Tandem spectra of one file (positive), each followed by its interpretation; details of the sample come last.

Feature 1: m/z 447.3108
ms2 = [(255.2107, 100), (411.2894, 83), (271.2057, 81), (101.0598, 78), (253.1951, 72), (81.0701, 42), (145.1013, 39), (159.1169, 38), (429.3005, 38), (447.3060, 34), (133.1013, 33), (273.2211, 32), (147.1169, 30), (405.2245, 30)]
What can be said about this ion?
Losses from the precursor: H2O to 429.3005, 2 H2O to 411.2894. Low-mass fragments fit 159.1169 C12H15+, 147.1169 C11H15+, 145.1013 C11H13+, 133.1013 C10H13+, 101.0598 C5H9O2+, 81.0701 C6H9+. Eluted at 3.5 min.

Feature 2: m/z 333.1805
ms2 = [(209.1048, 100, "C11H15NO3+•"), (210.1124, 64, "C11H16NO3+"), (180.1020, 36, "C10H14NO2+"), (333.1794, 32, "C18H25N2O4+ (precursor)"), (194.0812, 21, "C10H12NO3+"), (301.1542, 18, "C17H21N2O3+"), (164.1071, 17, "C10H14NO+"), (150.0912, 6, "C9H12NO+"), (315.1944, 5), (124.0760, 5, "C7H10NO+"), (315.2313, 5), (145.1012, 4, "C11H13+"), (297.1837, 4), (152.0708, 4)]
What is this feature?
Ion formula probably C18H25N2O4+. Estimated probability 0.52. Eluted at 3.4 min.

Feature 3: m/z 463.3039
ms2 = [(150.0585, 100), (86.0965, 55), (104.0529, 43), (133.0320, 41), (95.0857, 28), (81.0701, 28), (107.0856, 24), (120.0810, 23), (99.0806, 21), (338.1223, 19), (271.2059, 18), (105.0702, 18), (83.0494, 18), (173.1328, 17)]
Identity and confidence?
Low-mass fragments fit 173.1328 C13H17+, 120.0810 C8H10N+, 107.0856 C8H11+, 105.0702 C8H9+, 99.0806 C6H11O+, 95.0857 C7H11+, 86.0965 C5H12N+, 83.0494 C5H7O+, 81.0701 C6H9+. Possible markers: 120.0810 (phenylalanine immonium), 86.0965 (leucine or isoleucine immonium). Eluted at 3.5 min.

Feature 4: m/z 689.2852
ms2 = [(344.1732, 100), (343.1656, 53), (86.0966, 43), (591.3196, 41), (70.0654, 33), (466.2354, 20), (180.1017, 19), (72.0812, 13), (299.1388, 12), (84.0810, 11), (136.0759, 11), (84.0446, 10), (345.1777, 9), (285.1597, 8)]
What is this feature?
Low-mass fragments fit 136.0759 C8H10NO+, 86.0966 C5H12N+, 84.0810 C5H10N+, 84.0446 C4H6NO+, 72.0812 C4H10N+, 70.0654 C4H8N+. Possible markers: 86.0966 (leucine or isoleucine immonium), 70.0654 (proline immonium). Eluted at 3.3 min.

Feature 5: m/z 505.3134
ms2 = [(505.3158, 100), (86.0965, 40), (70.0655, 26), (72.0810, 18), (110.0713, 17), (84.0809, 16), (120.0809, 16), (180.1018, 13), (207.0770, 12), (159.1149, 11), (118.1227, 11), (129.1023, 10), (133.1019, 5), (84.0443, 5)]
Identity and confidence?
Low-mass fragments fit 133.1019 C10H13+, 120.0809 C8H10N+, 118.1227 C6H16NO+, 110.0713 C5H8N3+, 86.0965 C5H12N+, 84.0809 C5H10N+, 84.0443 C4H6NO+, 72.0810 C4H10N+, 70.0655 C4H8N+. Possible markers: 120.0809 (phenylalanine immonium), 110.0713 (histidine immonium), 86.0965 (leucine or isoleucine immonium). Eluted at 3.3 min.

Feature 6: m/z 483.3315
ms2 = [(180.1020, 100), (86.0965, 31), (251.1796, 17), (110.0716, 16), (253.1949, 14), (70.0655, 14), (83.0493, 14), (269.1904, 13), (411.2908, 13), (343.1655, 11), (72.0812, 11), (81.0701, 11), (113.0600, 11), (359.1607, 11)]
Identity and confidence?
Low-mass fragments fit 113.0600 C6H9O2+, 86.0965 C5H12N+, 83.0493 C5H7O+, 81.0701 C6H9+, 72.0812 C4H10N+, 70.0655 C4H8N+. Possible markers: 86.0965 (leucine or isoleucine immonium). Eluted at 3.3 min.

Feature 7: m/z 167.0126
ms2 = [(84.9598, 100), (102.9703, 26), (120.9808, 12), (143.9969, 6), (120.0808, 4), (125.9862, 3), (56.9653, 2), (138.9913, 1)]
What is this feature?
Reads as inorganic or metal-containing ion. Estimated probability 0.80. Eluted at 3.3 min.

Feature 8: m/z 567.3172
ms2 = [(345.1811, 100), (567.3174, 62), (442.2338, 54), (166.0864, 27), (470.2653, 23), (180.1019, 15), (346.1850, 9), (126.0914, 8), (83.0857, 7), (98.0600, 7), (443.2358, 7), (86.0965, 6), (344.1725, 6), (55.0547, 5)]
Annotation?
Low-mass fragments fit 86.0965 C5H12N+, 83.0857 C6H11+, 55.0547 C4H7+. Eluted at 3.5 min.

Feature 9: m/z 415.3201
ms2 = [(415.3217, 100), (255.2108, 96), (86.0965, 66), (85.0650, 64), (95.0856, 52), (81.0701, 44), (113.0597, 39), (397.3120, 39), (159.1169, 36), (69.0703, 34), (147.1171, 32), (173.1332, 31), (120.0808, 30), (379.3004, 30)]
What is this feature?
Losses from the precursor: 2 H2O to 379.3004. Low-mass fragments fit 173.1332 C13H17+, 159.1169 C12H15+, 147.1171 C11H15+, 120.0808 C8H10N+, 95.0856 C7H11+, 86.0965 C5H12N+, 85.0650 C5H9O+, 81.0701 C6H9+, 69.0703 C5H9+. Possible markers: 120.0808 (phenylalanine immonium), 86.0965 (leucine or isoleucine immonium). Eluted at 3.5 min.

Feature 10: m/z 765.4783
ms2 = [(329.2110, 100, "C21H29O3+"), (253.1951, 42, "C19H25+"), (254.2024, 32, "C19H26+•"), (347.2219, 21, "C21H31O4+"), (147.1169, 21, "C11H15+"), (233.1173, 18, "C14H17O3+"), (283.2052, 15, "C20H27O+"), (311.1999, 13, "C21H27O2+"), (159.1170, 12, "C12H15+"), (271.2053, 12, "C19H27O+"), (161.1327, 12, "C12H17+"), (145.1012, 12, "C11H13+"), (330.2146, 11), (265.1947, 9, "C20H25+")]
What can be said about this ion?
Ion formula probably C42H69O12+. Class: Steroids and steroid derivatives. Estimated probability 0.85. Eluted at 3.5 min.
Ranked candidates for C21H34O6 [2M+H]+: 30% CC12CCC(O)CC1CCC1C2C(O)CC2(C)C1CCC2(O)C(O)C(=O)O; 70% something else

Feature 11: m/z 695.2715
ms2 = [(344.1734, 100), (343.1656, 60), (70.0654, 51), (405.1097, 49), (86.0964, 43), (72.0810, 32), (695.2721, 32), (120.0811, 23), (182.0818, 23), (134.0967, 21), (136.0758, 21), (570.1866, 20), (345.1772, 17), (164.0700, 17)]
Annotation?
Low-mass fragments fit 136.0758 C8H10NO+, 134.0967 C9H12N+, 120.0811 C8H10N+, 86.0964 C5H12N+, 72.0810 C4H10N+, 70.0654 C4H8N+. Possible markers: 136.0758 (tyrosine immonium), 120.0811 (phenylalanine immonium), 86.0964 (leucine or isoleucine immonium). Tentative formulas, best first: C25H47N2O20+ 0.13. Eluted at 3.4 min.

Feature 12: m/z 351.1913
ms2 = [(166.0863, 100, "C9H12NO2+"), (148.0757, 45, "C9H10NO+"), (273.1594, 23, "C16H21N2O2+"), (164.0707, 23, "C9H10NO2+"), (231.1494, 14, "C14H19N2O+"), (291.1699, 14, "C16H23N2O3+"), (194.0812, 12, "C10H12NO3+"), (138.0915, 11, "C8H12NO+"), (136.0759, 10, "C8H10NO+"), (225.0950, 10), (95.0855, 8, "C7H11+"), (319.1654, 7, "C17H23N2O4+"), (301.1556, 7, "C17H21N2O3+"), (161.1325, 6, "C12H17+")]
Annotation?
Ion formula probably C18H27N2O5+. Estimated probability 0.64. Eluted at 3.5 min.

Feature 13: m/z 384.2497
ms2 = [(182.0813, 100, "C9H12NO3+"), (164.0707, 66, "C9H10NO2+"), (180.1020, 24, "C10H14NO2+"), (124.0756, 5, "C7H10NO+"), (303.1697, 5, "C17H23N2O3+"), (183.0849, 4), (136.0759, 4, "C8H10NO+"), (384.2485, 4, "C19H34N3O5+ (precursor)"), (126.0911, 4), (165.0747, 3), (240.1225, 3), (86.0964, 2), (301.2157, 2), (166.0861, 2)]
Identity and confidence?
Ion formula probably C19H34N3O5+. A better scan would help confirm this. Estimated probability 0.76. Eluted at 3.4 min.

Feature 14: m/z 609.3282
ms2 = [(344.1731, 100, "C19H24N2O4+•"), (343.1656, 52, "C19H23N2O4+"), (609.3282, 20, "C33H45N4O7+ (precursor)"), (345.1762, 14), (86.0966, 7, "C5H12N+"), (468.2523, 6, "C31H34NO3+"), (70.0655, 6, "C4H8N+"), (180.1020, 5, "C10H14NO2+"), (285.1596, 5, "C17H21N2O2+"), (271.1432, 4, "C16H19N2O2+"), (485.2521, 4, "C28H37O7+"), (164.0711, 3), (72.0811, 3), (98.0602, 3)]
What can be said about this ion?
Ion formula probably C33H45N4O7+. Estimated probability 0.50. Eluted at 3.4 min.

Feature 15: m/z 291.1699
ms2 = [(124.0757, 100, "C7H10NO+"), (259.1441, 66, "C15H19N2O2+"), (136.0758, 43, "C8H10NO+"), (166.0863, 12, "C9H12NO2+"), (255.2108, 12), (81.0701, 7, "C6H9+"), (108.0808, 7, "C7H10N+"), (244.1208, 6), (260.1476, 5), (273.1090, 5), (95.0856, 4, "C7H11+"), (119.0857, 4, "C9H11+"), (230.1049, 4), (147.1164, 4)]
Annotation?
Ion C16H23N2O3+, likely [M+H]+ of C16H22N2O3; structure open. Estimated probability 0.84. Eluted at 3.4 min.

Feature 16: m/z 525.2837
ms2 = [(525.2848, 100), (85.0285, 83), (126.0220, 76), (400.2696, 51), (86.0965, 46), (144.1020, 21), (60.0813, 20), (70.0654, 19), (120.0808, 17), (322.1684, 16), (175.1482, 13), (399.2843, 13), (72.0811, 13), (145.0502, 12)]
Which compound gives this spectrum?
Low-mass fragments fit 144.1020 C7H14NO2+, 120.0808 C8H10N+, 86.0965 C5H12N+, 85.0285 C4H5O2+, 72.0811 C4H10N+, 70.0654 C4H8N+, 60.0813 C3H10N+. Possible markers: 120.0808 (phenylalanine immonium), 86.0965 (leucine or isoleucine immonium), 85.0285 (the acylcarnitine marker). Eluted at 3.3 min.

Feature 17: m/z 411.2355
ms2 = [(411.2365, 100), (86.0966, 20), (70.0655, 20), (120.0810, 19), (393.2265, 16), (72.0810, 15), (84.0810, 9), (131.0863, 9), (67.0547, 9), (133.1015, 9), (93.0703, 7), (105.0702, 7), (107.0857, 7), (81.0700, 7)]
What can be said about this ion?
Losses from the precursor: H2O to 393.2265. Low-mass fragments fit 133.1015 C10H13+, 131.0863 C10H11+, 120.0810 C8H10N+, 107.0857 C8H11+, 105.0702 C8H9+, 93.0703 C7H9+, 86.0966 C5H12N+, 84.0810 C5H10N+, 81.0700 C6H9+, 72.0810 C4H10N+, 70.0655 C4H8N+, 67.0547 C5H7+. Possible markers: 120.0810 (phenylalanine immonium), 86.0966 (leucine or isoleucine immonium), 84.0810 (lysine or pipecolate immonium). Eluted at 3.3 min.

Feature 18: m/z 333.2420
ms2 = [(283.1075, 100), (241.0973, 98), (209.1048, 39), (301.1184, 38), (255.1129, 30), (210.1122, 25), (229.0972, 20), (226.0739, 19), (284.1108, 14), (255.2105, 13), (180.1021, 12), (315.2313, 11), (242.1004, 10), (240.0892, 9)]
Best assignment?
Ion C21H33O3+, likely [M+H]+ of C21H32O3; structure open. Much of the strong signal is not assigned to this ion. Eluted at 3.5 min.

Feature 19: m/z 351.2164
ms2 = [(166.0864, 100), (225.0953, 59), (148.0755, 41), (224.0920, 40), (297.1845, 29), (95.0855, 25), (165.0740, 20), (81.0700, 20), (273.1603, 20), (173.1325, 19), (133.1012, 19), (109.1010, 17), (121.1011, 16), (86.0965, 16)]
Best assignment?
Losses from the precursor: 3 H2O to 297.1845. Low-mass fragments fit 173.1325 C13H17+, 133.1012 C10H13+, 121.1011 C9H13+, 109.1010 C8H13+, 95.0855 C7H11+, 86.0965 C5H12N+, 81.0700 C6H9+. Possible markers: 86.0965 (leucine or isoleucine immonium). Eluted at 3.5 min.

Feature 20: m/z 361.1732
ms2 = [(361.1736, 100, "C17H26N2NaO5+ (precursor)"), (204.0632, 52, "C9H11NNaO3+"), (148.0733, 7, "C7H11NNaO+"), (205.0666, 3), (245.1169, 2), (343.2266, 1), (325.1087, 1), (325.2163, 1), (329.1487, 1), (135.0807, 1), (297.2207, 1), (193.1228, 1), (107.0855, 1), (133.1009, 1)]
Best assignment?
Ion formula probably C17H26N2NaO5+. This ion alone may not settle the call. Estimated probability 0.79. Eluted at 3.4 min.

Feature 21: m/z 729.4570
ms2 = [(329.2109, 100, "C21H29O3+"), (253.1950, 40, "C19H25+"), (254.2025, 34, "C19H26+•"), (147.1169, 24, "C11H15+"), (233.1173, 20, "C14H17O3+"), (283.2053, 17, "C20H27O+"), (311.1999, 13, "C21H27O2+"), (159.1169, 12, "C12H15+"), (145.1012, 12, "C11H13+"), (347.2219, 10, "C21H31O4+"), (330.2143, 10), (265.1949, 9, "C20H25+"), (255.2087, 7), (157.1014, 5, "C12H13+")]
Best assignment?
Ion formula probably C42H65O10+. Estimated probability 0.78. Eluted at 3.5 min.

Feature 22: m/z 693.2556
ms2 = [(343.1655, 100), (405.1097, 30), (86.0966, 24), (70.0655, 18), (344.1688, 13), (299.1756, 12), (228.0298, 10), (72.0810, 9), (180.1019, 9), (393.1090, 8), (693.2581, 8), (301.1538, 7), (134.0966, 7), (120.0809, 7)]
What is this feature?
Low-mass fragments fit 134.0966 C9H12N+, 120.0809 C8H10N+, 86.0966 C5H12N+, 72.0810 C4H10N+, 70.0655 C4H8N+. Possible markers: 86.0966 (leucine or isoleucine immonium), 70.0655 (proline immonium). Tentative formulas, best first: C25H45N2O20+ 0.34. Eluted at 3.3 min.

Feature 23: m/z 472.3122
ms2 = [(86.0965, 100, "C5H12N+"), (200.1394, 46, "C9H18N3O2+"), (228.1345, 21, "C10H18N3O3+"), (70.0654, 19, "C4H8N+"), (72.0810, 13, "C4H10N+"), (341.2185, 9, "C16H29N4O4+"), (183.1133, 9, "C9H15N2O2+"), (155.1180, 8, "C8H15N2O+"), (84.0810, 8, "C5H10N+"), (199.1804, 7, "C11H23N2O+"), (110.0713, 7, "C5H8N3+"), (245.1857, 7, "C12H25N2O3+"), (166.0864, 7, "C9H12NO2+"), (141.1021, 5, "C7H13N2O+")]
Which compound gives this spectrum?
Ion C22H42N5O6+, likely [M+H]+ of C22H41N5O6; structure open. Estimated probability 0.90. Eluted at 3.3 min.

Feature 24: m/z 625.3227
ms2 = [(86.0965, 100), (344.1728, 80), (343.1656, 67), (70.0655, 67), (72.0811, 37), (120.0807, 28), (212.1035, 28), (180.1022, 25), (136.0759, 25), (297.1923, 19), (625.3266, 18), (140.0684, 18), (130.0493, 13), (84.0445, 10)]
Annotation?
Low-mass fragments fit 136.0759 C8H10NO+, 130.0493 C5H8NO3+, 120.0807 C8H10N+, 86.0965 C5H12N+, 84.0445 C4H6NO+, 72.0811 C4H10N+, 70.0655 C4H8N+. Possible markers: 136.0759 (tyrosine immonium), 120.0807 (phenylalanine immonium), 86.0965 (leucine or isoleucine immonium). Eluted at 3.3 min.

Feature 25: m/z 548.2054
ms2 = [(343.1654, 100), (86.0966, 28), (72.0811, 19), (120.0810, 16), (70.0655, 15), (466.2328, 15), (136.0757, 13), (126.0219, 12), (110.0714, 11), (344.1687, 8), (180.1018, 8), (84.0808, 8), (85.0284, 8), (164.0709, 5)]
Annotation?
Low-mass fragments fit 120.0810 C8H10N+, 86.0966 C5H12N+, 85.0284 C4H5O2+, 84.0808 C5H10N+, 72.0811 C4H10N+, 70.0655 C4H8N+. Possible markers: 120.0810 (phenylalanine immonium), 86.0966 (leucine or isoleucine immonium), 70.0655 (proline immonium). Tentative formulas, best first: C26H34N3O8S+ 0.10. Eluted at 3.4 min.

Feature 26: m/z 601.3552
ms2 = [(86.0965, 100, "C5H12N+"), (200.1393, 62, "C9H18N3O2+"), (228.1342, 45, "C10H18N3O3+"), (243.1342, 24), (70.0655, 20, "C4H8N+"), (341.2182, 15), (215.1397, 14, "C10H19N2O3+"), (72.0811, 12, "C4H10N+"), (183.1133, 12, "C9H15N2O2+"), (84.0446, 10, "C4H6NO+"), (155.1186, 8, "C8H15N2O+"), (136.0757, 5, "C8H10NO+"), (299.1392, 5, "C17H19N2O3+"), (120.0807, 5, "C8H10N+")]
Which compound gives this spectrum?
Tentatively CCC(C)C(NC(=O)C(NC(=O)C(CC(C)C)NC(=O)C(CC(N)=O)NC(=O)C(N)CCC(=O)O)C(C)CC)C(=O)O or a related isomer (C27H48N6O9, [M+H]+). Estimated probability 0.51. Eluted at 3.4 min.

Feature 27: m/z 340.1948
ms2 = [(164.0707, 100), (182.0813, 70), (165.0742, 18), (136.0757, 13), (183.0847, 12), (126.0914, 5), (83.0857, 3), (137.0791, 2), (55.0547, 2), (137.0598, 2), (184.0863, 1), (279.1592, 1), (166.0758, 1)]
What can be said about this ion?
Low-mass fragments fit 126.0914 C7H12NO+. Tentative formulas, best first: C18H30NO3S+ 0.28; C14H30NO8+ 0.09. Eluted at 3.3 min.

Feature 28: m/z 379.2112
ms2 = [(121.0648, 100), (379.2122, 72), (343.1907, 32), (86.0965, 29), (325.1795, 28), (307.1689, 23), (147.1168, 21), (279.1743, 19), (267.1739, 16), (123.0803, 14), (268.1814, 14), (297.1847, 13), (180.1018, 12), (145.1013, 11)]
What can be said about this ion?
Losses from the precursor: 2 H2O to 343.1907, 3 H2O to 325.1795. Low-mass fragments fit 147.1168 C11H15+, 145.1013 C11H13+, 86.0965 C5H12N+. Possible markers: 86.0965 (leucine or isoleucine immonium). Tentative formulas, best first: C22H27N4O2+ 0.09. Eluted at 3.3 min.

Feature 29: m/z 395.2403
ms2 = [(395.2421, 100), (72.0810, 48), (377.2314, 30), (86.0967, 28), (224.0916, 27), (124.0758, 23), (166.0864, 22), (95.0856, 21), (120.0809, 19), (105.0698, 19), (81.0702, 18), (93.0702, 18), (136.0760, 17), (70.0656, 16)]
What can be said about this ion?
Losses from the precursor: H2O to 377.2314. Low-mass fragments fit 136.0760 C8H10NO+, 124.0758 C7H10NO+, 120.0809 C8H10N+, 105.0698 C8H9+, 95.0856 C7H11+, 93.0702 C7H9+, 86.0967 C5H12N+, 81.0702 C6H9+, 72.0810 C4H10N+, 70.0656 C4H8N+. Possible markers: 136.0760 (tyrosine immonium), 120.0809 (phenylalanine immonium), 86.0967 (leucine or isoleucine immonium). Eluted at 3.5 min.
